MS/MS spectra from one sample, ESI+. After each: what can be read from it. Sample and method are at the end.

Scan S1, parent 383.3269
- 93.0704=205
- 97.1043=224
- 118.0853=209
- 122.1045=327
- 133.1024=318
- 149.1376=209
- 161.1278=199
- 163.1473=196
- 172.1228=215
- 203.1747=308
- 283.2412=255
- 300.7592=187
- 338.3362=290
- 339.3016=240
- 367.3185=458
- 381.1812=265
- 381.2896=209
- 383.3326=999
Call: Tentative composition C27H43O+. A better scan would help confirm this. Much of the strong signal is not assigned to this ion. Retention 477 s.

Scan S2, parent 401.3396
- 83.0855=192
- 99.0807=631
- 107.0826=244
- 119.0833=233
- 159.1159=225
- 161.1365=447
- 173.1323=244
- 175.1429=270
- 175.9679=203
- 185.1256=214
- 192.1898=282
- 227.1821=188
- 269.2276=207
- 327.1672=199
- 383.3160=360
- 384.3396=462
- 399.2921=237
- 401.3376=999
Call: Tentative composition C27H45O2+. Much of the strong signal is not assigned to this ion. Retention 496 s.

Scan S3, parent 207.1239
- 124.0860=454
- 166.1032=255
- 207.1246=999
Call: Tentative composition C10H15N4O+. This ion alone may not settle the call. Retention 578 s.
Annotated peaks: 207.1246 = precursor; 124.0860 = C6H10N3+ (loss of C4H5NO)

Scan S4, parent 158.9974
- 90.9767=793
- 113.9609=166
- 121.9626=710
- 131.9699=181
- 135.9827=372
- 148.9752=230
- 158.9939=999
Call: Likely inorganic or metal-containing ion. Retention 596 s.

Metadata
Source: Homo sapiens
MS platform: maXis
Preparation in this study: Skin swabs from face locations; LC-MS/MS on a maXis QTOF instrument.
Treatment: Colgate facial cleanser
Time: day 14, 84 hours after use
Material: facial skin swab
Study: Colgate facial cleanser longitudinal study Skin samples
